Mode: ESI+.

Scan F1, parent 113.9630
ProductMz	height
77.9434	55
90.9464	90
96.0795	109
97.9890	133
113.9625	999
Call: Likely inorganic or metal-containing ion. A better scan would help confirm this. tR 254 s.

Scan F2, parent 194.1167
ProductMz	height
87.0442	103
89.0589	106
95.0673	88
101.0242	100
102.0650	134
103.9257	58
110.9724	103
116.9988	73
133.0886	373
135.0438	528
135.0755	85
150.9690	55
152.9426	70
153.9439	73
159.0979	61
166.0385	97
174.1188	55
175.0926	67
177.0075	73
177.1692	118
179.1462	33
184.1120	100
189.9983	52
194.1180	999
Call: Ion C11H16NO2+, likely [M+H]+ of C11H15NO2; structure open. tR 255 s.

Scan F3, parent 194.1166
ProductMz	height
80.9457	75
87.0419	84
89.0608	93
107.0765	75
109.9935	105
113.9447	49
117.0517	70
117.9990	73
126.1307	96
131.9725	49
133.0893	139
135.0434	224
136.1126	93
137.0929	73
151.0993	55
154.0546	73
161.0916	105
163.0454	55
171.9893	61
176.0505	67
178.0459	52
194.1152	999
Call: Losses from the precursor: C3H9N to 135.0434. tR 257 s.

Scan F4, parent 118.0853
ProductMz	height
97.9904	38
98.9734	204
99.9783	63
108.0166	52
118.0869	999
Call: Tentative composition C5H12NO2+. A better scan would help confirm this. tR 259 s.

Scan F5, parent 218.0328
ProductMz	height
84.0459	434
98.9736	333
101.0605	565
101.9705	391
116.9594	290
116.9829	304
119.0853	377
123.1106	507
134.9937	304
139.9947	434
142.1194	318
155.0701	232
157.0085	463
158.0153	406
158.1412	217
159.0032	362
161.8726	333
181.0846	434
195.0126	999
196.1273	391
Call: No annotation. tR 259 s.

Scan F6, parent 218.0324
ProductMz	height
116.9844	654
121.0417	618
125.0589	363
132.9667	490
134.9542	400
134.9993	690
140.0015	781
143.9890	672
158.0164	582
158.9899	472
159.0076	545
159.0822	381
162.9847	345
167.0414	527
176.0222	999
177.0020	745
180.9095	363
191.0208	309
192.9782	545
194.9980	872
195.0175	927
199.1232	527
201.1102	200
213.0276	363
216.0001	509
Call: Losses from the precursor: HCN to 191.0208, C2H2O to 176.0222. tR 261 s.

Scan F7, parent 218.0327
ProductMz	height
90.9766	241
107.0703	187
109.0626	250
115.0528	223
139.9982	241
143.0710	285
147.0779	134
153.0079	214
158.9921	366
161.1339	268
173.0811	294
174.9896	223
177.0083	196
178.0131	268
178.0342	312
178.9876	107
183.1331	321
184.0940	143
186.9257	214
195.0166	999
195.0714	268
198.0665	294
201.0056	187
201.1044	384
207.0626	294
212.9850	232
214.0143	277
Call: Losses from the precursor: NH3 to 201.0056. tR 262 s.

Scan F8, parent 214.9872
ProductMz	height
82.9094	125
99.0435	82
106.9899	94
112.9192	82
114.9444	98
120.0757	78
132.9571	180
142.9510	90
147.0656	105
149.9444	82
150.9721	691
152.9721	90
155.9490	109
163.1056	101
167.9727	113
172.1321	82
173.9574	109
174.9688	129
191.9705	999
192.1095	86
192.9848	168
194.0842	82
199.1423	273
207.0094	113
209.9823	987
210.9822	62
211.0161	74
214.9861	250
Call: Likely inorganic or metal-containing ion. A better scan would help confirm this. tR 262 s.

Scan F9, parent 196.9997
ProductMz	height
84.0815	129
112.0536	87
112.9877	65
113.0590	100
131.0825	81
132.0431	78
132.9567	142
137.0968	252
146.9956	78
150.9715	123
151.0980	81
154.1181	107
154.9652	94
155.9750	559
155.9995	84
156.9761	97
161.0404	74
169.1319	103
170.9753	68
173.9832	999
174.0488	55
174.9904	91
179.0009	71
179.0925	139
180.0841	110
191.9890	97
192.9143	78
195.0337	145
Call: Tentative composition C7H5N2O3S+. A better scan would help confirm this. Some main peaks are unassigned, so the spectrum may be mixed. tR 263 s.

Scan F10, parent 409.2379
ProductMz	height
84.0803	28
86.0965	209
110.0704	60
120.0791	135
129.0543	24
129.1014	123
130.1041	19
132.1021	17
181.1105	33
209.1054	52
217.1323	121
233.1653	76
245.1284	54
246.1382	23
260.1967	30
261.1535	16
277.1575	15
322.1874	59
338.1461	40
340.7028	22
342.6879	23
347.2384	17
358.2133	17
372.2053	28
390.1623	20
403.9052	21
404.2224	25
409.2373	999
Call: No confident match or formula. tR 271 s.

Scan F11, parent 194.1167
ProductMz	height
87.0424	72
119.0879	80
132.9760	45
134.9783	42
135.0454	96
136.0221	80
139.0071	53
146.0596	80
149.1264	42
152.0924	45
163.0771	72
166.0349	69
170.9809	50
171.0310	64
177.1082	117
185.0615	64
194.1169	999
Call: Tentative composition C11H16NO2+. A better scan would help confirm this. tR 272 s.

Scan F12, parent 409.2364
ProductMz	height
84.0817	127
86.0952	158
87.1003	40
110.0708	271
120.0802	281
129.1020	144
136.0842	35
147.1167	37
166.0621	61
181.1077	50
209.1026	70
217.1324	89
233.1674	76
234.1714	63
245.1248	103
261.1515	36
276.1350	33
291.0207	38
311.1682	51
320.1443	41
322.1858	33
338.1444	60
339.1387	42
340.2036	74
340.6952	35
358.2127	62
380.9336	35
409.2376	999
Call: Not annotated. tR 272 s.

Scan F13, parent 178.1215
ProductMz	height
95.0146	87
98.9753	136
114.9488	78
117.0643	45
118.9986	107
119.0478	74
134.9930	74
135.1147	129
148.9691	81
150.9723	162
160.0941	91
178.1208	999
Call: Tentative composition C11H16NO+. A better scan would help confirm this. tR 273 s.

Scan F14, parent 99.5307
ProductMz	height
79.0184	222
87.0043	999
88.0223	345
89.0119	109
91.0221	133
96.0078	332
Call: Not annotated. tR 274 s.

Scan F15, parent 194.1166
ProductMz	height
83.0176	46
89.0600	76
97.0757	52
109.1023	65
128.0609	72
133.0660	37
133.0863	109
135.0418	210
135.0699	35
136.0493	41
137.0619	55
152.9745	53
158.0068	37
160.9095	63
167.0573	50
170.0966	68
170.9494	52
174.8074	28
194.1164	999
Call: Tentative composition C11H16NO2+. A better scan would help confirm this. tR 275 s.

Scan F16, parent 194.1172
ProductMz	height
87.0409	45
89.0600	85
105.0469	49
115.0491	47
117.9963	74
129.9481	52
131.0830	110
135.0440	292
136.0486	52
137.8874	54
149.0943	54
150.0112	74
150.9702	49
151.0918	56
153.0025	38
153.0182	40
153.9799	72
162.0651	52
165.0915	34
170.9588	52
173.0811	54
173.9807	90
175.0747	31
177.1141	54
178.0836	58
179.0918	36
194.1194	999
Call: Losses from the precursor: C3H9N to 135.0440. tR 280 s.

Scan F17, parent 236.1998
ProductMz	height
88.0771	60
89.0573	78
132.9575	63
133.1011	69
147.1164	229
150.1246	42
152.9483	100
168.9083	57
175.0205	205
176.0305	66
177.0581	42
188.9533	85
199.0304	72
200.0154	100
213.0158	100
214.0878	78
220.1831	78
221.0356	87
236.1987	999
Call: Unassigned. tR 281 s.

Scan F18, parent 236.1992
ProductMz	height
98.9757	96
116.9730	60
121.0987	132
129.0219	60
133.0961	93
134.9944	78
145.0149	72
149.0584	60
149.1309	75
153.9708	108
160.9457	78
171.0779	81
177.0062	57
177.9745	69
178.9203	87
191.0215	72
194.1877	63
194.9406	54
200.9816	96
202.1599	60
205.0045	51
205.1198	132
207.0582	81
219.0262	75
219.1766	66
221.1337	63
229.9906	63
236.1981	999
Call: Losses from the precursor: C2H2O to 194.1877. tR 285 s.

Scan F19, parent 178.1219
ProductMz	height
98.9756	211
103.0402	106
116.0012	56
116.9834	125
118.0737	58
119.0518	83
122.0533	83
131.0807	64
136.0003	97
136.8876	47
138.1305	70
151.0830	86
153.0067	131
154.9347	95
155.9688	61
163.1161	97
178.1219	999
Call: Tentative composition C11H16NO+. A better scan would help confirm this. tR 285 s.

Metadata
Mass spectrometer: maXis
Study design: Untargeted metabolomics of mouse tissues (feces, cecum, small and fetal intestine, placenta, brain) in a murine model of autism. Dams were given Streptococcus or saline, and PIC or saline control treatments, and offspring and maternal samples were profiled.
Run type: blank
Project: CalTech murine model autism study
Accession: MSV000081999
